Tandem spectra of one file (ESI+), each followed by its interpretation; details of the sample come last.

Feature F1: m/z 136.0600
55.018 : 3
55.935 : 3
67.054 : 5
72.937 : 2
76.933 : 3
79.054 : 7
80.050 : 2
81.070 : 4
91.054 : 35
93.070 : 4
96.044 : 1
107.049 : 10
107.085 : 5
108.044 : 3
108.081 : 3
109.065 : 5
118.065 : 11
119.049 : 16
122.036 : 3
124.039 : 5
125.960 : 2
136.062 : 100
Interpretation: Small ions: 67.054 C5H7+. Observed at 0.8 min.

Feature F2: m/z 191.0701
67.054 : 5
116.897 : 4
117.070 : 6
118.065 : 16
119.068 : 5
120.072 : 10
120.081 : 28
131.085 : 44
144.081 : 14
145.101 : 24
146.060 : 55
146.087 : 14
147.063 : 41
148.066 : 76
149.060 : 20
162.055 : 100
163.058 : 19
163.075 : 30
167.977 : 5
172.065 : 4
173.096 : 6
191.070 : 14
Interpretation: Precursor loses CO to 163.075, C2H2O to 149.060. Small ions: 131.085 C10H11+, 118.065 C8H8N+, 117.070 C9H9+. Observed at 0.9 min.

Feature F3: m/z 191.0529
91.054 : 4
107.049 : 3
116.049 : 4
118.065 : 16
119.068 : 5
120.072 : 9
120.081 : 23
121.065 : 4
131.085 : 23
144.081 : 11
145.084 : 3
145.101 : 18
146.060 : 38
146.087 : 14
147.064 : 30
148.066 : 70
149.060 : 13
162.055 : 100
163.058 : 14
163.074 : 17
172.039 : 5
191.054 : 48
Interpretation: Precursor loses CO2 to 147.064. Small ions: 131.085 C10H11+, 118.065 C8H8N+. Observed at 0.9 min.

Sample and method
Species: Homo sapiens
Acquired on: Q Exactive
Preparation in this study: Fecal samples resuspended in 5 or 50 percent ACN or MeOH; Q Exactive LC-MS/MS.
Material: feces
Extract: 50% acetonitrile
Project: Fecal characterization test dataset
